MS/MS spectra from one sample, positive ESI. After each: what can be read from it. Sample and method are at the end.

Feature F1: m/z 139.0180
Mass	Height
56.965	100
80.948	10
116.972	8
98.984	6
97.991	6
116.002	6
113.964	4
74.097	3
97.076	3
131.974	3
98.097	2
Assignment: Likely inorganic or metal-containing ion. Eluted at 3.8 min.

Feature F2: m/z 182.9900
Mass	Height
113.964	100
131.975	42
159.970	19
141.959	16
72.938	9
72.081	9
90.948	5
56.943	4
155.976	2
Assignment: Likely inorganic or metal-containing ion. Eluted at 4.1 min.

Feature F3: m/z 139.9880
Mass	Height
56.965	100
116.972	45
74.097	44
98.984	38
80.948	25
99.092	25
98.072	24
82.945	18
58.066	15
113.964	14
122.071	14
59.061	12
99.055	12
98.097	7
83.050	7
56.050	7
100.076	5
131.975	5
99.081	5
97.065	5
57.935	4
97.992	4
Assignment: Likely inorganic or metal-containing ion. This scan alone may not settle the call. Eluted at 4.2 min.

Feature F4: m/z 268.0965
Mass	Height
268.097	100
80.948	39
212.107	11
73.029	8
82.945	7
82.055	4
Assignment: Ion formula probably C16H14NO3+. This scan alone may not settle the call. Eluted at 4.1 min.

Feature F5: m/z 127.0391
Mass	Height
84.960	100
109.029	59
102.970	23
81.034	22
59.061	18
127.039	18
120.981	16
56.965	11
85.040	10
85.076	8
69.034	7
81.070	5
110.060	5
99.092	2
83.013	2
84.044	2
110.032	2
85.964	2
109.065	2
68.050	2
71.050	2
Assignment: Neutral losses: H2O to 109.029, CH2O2 to 81.034. Assigned ions: 109.029 C6H5O2+, 81.034 C5H5O+, 69.034 C4H5O+. Ion formula probably C6H7O3+. Eluted at 4.1 min.

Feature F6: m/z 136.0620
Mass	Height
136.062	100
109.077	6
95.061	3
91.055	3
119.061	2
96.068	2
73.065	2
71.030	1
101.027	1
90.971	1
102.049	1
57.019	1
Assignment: Ion formula probably C5H6N5+. Eluted at 4.0 min.

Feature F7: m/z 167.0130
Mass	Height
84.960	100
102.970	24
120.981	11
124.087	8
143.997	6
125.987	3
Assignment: Likely inorganic or metal-containing ion. Eluted at 3.8 min.

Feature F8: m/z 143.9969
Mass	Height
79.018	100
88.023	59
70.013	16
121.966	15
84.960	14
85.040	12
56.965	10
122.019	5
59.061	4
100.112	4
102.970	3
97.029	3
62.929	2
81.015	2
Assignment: Small ions: 79.018 C5H3O+. Eluted at 3.7 min.

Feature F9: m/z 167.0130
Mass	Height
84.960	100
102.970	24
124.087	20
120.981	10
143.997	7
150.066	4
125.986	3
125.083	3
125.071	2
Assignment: Likely inorganic or metal-containing ion. Eluted at 4.2 min.

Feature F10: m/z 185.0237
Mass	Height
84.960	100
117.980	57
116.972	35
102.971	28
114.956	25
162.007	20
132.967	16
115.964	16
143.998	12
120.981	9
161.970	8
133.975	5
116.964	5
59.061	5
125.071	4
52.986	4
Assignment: Likely inorganic or metal-containing ion. Eluted at 4.0 min.

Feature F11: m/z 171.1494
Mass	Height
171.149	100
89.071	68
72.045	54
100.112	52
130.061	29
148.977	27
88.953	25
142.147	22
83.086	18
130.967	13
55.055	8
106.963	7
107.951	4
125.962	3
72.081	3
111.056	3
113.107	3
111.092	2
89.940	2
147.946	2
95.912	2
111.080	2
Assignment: Fragments: 89.071 C3H9N2O+, 72.045 C3H6NO+. C9H19N2O+; most likely C9H18N2O as [M+H]+. No structure assigned. Eluted at 4.0 min.
Candidates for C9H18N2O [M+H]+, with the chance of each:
2-amino-N-cyclohexylpropanamide, CC(N)C(=O)NC1CCCCC1, p=24%
1-Cyclohexyl-3-ethylurea, CCNC(=O)NC1CCCCC1, p=12%
other, p=64%

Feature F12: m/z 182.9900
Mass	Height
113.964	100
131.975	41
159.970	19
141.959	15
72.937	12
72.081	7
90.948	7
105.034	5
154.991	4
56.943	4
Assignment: Likely inorganic or metal-containing ion. Eluted at 3.9 min.

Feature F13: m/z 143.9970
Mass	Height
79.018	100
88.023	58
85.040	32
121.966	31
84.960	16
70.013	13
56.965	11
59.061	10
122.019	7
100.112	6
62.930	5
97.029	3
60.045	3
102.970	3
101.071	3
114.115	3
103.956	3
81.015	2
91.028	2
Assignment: Small ions: 79.018 C5H3O+. Eluted at 4.0 min.

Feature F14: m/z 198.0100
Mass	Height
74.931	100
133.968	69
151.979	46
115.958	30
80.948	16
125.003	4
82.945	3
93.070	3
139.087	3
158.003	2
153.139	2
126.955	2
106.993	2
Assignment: Likely inorganic or metal-containing ion. Eluted at 3.7 min.

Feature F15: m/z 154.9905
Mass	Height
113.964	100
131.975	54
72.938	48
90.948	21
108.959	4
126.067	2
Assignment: Likely inorganic or metal-containing ion. Eluted at 3.9 min.

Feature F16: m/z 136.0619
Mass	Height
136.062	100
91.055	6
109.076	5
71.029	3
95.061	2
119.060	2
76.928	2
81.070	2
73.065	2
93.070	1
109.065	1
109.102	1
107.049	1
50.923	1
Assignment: Ion formula probably C5H6N5+. Eluted at 3.7 min.

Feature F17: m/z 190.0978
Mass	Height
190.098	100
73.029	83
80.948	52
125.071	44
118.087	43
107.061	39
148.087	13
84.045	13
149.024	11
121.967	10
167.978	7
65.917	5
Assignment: Neutral losses: C2H2O to 148.087. Composition C10H12N3O+; not identified further. This scan alone may not settle the call. Eluted at 4.0 min.

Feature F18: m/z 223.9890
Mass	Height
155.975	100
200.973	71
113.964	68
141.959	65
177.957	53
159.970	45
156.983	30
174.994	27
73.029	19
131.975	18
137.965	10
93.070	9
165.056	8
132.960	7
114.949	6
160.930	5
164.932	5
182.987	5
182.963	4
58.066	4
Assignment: Likely inorganic or metal-containing ion. Eluted at 4.1 min.

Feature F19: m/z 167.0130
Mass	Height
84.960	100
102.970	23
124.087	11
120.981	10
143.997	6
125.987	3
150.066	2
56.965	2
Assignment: Likely inorganic or metal-containing ion. Eluted at 4.0 min.

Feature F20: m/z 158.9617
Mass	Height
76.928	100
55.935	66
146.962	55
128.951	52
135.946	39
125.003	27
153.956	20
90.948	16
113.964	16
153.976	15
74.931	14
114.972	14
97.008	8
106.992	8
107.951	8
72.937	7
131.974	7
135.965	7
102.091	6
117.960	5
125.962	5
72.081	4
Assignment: Likely inorganic or metal-containing ion. Eluted at 3.9 min.

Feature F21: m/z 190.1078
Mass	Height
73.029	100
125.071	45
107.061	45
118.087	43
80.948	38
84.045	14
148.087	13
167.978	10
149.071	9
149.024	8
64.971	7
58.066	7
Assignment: Ion formula probably C8H16NO4+. This scan alone may not settle the call. Eluted at 4.2 min.

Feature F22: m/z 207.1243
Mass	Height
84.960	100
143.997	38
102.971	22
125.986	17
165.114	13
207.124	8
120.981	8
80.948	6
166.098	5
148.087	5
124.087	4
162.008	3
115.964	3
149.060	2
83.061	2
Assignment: Neutral losses: C2H2O to 165.114. Ion formula probably C10H15N4O+. This ion alone may not settle the call. Some main peaks are unassigned, so the spectrum may be mixed. Eluted at 4.0 min.

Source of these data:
Instrument: Q Exactive
Preparation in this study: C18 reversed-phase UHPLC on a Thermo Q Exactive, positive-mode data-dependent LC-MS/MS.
Run type: standard
Material: standard mix
Method: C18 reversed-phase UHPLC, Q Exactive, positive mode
Data set: EMP 500 Metabolomics
Tags: EMP500, Earth Microbiome Project, Metabolomics
MassIVE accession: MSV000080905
